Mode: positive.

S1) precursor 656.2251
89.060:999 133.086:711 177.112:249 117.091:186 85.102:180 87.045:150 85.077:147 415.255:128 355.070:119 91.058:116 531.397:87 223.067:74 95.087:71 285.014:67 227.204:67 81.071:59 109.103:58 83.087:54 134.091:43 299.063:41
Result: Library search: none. No confident formula. Fragments with one fitting formula: 117.091 C6H13O2+, 89.060 C4H9O2+, 87.045 C4H7O2+, 85.102 C6H13+, 85.077 C4H9N2+. Commonly read as 89.060 (polyethylene glycol unit), though other structures fit. Retention time: 357 s.

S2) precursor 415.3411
75.045:999[C3H7O2+] 95.086:787[C7H11+] 131.070:529[C6H11O3+] 81.070:509[C6H9+] 109.101:479[C8H13+] 97.102:446[C7H13+] 85.102:417[C6H13+] 83.086:311[C6H11+] 415.337:294 267.268:243[C18H35O+ (C6H12O4 lost)] 123.117:231[C9H15+] 111.117:189[C8H15+] 137.132:131[C10H17+] 125.060:127[C7H9O2+] 119.086:110[C9H11+] 143.070:100[C7H11O3+] 97.065:91[C6H9O+] 341.305:87[C21H41O3+ (C3H6O2 lost)] 283.263:85[C18H35O2+ (C6H12O3 lost)] 268.272:59 151.148:59[C11H19+] 96.089:51 87.045:51 110.105:51 297.278:47[C19H37O2+ (C5H10O3 lost)] 89.060:44 132.075:44 82.075:42 85.066:41
Result: C24H47O5+; most likely C24H46O5 as [M+H]+. No structure assigned. Confidence 0.80. Retention time: 349 s.

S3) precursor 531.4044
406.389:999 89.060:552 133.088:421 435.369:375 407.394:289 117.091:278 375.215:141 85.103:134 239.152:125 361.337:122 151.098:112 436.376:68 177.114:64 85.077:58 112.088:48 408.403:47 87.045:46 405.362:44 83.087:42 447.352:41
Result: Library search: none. No confident formula. Fragments with one fitting formula: 117.091 C6H13O2+, 89.060 C4H9O2+. Commonly read as 89.060 (polyethylene glycol unit), though other structures fit. Retention time: 373 s.

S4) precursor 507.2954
427.339:999[C23H48NaO5+ (SO3 lost)] 428.342:299 383.313:125[C21H44NaO4+ (C2H4O4S lost)]
Result: [M+Na]+ of C23H48O8S; a weak lead is CCCCCCCCCCCCCCCOCCOCCOCCOCCOS(=O)(=O)O or something close to it. Likely class: Organic sulfuric acids and derivatives. Confidence 0.69. Retention time: 376 s.
Possible structures for C23H48O8S [M+Na]+ (probability): CCCCCCCCCCCCCCCOCCOCCOCCOCCOS(=O)(=O)O (0.69); something else (0.31)

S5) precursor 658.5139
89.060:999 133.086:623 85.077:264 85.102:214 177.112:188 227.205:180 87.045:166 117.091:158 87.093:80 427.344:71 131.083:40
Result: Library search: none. No confident formula. Fragments with one fitting formula: 117.091 C6H13O2+, 89.060 C4H9O2+, 87.045 C4H7O2+, 85.102 C6H13+, 85.077 C4H9N2+. Commonly read as 89.060 (polyethylene glycol unit), though other structures fit. Retention time: 372 s.

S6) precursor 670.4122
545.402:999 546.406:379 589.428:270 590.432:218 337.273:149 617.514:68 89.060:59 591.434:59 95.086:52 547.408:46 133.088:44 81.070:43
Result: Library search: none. No confident formula. Fragments with one fitting formula: 95.086 C7H11+, 89.060 C4H9O2+. Retention time: 368 s.

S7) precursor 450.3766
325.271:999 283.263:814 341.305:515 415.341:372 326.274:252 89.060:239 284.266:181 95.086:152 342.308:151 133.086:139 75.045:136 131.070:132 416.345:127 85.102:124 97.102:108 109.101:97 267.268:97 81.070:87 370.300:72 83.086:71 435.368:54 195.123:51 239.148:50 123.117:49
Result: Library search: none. No confident formula. Mass differences fit H2O + NH3 to 415.341. Fragments with one fitting formula: 109.101 C8H13+, 97.102 C7H13+, 95.086 C7H11+, 89.060 C4H9O2+, 85.102 C6H13+, 83.086 C6H11+, 81.070 C6H9+, 75.045 C3H7O2+. Commonly read as 89.060 (polyethylene glycol unit), though other structures fit. Retention time: 352 s.

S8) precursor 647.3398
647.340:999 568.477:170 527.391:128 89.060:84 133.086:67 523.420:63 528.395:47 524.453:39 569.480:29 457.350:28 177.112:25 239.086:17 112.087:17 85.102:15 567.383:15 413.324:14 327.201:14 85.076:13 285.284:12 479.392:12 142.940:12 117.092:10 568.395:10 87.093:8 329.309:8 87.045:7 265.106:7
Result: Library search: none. No confident formula. Fragments with one fitting formula: 89.060 C4H9O2+, 85.102 C6H13+, 85.076 C4H9N2+. Commonly read as 89.060 (polyethylene glycol unit), though other structures fit. Retention time: 366 s.

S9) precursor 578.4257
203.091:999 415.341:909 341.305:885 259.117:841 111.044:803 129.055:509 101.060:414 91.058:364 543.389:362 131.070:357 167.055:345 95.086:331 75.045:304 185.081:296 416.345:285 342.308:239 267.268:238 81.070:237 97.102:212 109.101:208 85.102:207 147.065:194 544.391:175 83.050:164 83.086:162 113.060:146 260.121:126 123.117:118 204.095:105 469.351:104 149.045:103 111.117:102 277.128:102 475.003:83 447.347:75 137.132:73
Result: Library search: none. Formula candidates: C30H60NO9+ 0.74. Under C30H60NO9+: assigned ions: 543.389 C30H55O8+, 469.351 C27H49O6+, 447.347 C28H47O4+, 415.341 C24H47O5+, 341.305 C21H41O3+, 277.128 C12H21O7+, 267.268 C18H35O+, 259.117 C12H19O6+, 203.091 C9H15O5+, 185.081 C9H13O4+, 167.055 C5H11O6+, 149.045 C5H9O5+, 147.065 C6H11O4+, 137.132 C10H17+, 131.070 C6H11O3+, 129.055 C6H9O3+, 123.117 C9H15+, 113.060 C6H9O2+, 111.117 C8H15+, 111.044 C6H7O2+, 109.101 C8H13+, 101.060 C5H9O2+, 97.102 C7H13+, 95.086 C7H11+, 85.102 C6H13+, 83.086 C6H11+, 83.050 C5H7O+, 81.070 C6H9+, 75.045 C3H7O2+. Mass differences fit H2O + NH3 to 543.389. Retention time: 349 s.

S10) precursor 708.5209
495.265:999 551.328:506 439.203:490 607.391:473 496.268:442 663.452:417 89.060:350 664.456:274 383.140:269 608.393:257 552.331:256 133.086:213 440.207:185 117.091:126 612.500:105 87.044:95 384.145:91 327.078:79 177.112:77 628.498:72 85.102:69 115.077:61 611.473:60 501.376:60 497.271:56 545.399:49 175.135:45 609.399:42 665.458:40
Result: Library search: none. No confident formula. Fragments with one fitting formula: 89.060 C4H9O2+, 87.044 C4H7O2+, 85.102 C6H13+. Commonly read as 89.060 (polyethylene glycol unit), though other structures fit. Retention time: 369 s.

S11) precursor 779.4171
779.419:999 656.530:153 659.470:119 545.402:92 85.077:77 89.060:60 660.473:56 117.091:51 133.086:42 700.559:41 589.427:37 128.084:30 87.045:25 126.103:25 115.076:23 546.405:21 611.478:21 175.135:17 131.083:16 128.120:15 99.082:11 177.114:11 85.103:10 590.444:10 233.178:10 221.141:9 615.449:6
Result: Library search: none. No confident formula. Fragments with one fitting formula: 115.076 C6H11O2+, 89.060 C4H9O2+, 85.077 C4H9N2+. Commonly read as 89.060 (polyethylene glycol unit), though other structures fit. Retention time: 367 s.

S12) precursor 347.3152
89.060:999 151.096:343[C6H15O4+ (C14H28 lost)] 133.086:198 85.102:170[C6H13+] 107.072:63 90.064:45
Result: [M+H]+ of C20H42O4; probably 2-[2-(2-tetradecoxyethoxy)ethoxy]ethanol, CCCCCCCCCCCCCCOCCOCCOCCO or a near isomer. Likely class: Organooxygen compounds. Confidence 0.72. Retention time: 359 s.
Possible structures for C20H42O4 [M+H]+ (probability): 2-[2-(2-tetradecoxyethoxy)ethoxy]ethanol, CCCCCCCCCCCCCCOCCOCCOCCO (0.72); something else (0.28)

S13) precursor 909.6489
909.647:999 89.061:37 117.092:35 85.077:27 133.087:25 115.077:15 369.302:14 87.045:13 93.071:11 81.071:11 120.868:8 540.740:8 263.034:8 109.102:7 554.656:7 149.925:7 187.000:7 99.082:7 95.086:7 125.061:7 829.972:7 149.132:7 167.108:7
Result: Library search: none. No confident formula. Fragments with one fitting formula: 149.132 C11H17+, 109.102 C8H13+, 95.086 C7H11+. Retention time: 357 s.

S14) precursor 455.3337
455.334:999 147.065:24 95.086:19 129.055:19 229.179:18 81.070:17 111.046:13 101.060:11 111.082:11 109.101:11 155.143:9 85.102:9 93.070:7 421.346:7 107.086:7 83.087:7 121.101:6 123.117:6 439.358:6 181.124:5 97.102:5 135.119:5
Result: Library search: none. No confident formula. Mass differences fit H2S to 421.346. Fragments with one fitting formula: 123.117 C9H15+, 121.101 C9H13+, 109.101 C8H13+, 107.086 C8H11+, 101.060 C5H9O2+, 95.086 C7H11+, 93.070 C7H9+, 85.102 C6H13+, 81.070 C6H9+. Retention time: 351 s.

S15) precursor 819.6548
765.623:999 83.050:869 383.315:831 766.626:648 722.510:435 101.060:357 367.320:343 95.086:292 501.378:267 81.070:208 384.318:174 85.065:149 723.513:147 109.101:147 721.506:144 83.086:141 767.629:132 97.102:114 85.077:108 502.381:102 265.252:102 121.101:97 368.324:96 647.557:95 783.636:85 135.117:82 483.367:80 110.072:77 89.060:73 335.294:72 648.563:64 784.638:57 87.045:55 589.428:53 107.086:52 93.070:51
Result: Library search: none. No confident formula. Mass differences fit 3 H2O to 765.623. Fragments with one fitting formula: 135.117 C10H15+, 121.101 C9H13+, 109.101 C8H13+, 107.086 C8H11+, 101.060 C5H9O2+, 97.102 C7H13+, 95.086 C7H11+, 93.070 C7H9+, 89.060 C4H9O2+, 87.045 C4H7O2+, 85.077 C4H9N2+, 85.065 C5H9O+, 83.086 C6H11+, 83.050 C5H7O+, 81.070 C6H9+. Retention time: 365 s.

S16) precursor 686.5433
89.060:999[C4H9O2+] 133.086:639[C6H13O3+] 177.112:211[C8H17O4+] 85.102:185[C6H13+] 87.045:91[C4H7O2+] 117.091:67[C6H13O2+] 459.279:46[C20H43O11+] 90.063:43
Result: [M+NH4]+ of C35H72O11; a weak lead is CCCCCCCCCCCCCCCOCCOCCOCCOCCOCCOCCOCCOCCOCCOCCO or something close to it. Likely class: Organooxygen compounds. Confidence 0.52. Retention time: 349 s.
Possible structures for C35H72O11 [M+NH4]+ (probability): CCCCCCCCCCCCCCCOCCOCCOCCOCCOCCOCCOCCOCCOCCOCCO (0.38); something else (0.62)

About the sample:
Source: Homo sapiens
MS platform: Q Exactive
Study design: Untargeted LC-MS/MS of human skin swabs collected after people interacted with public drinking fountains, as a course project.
Sample metadata: material: skin swab
Project: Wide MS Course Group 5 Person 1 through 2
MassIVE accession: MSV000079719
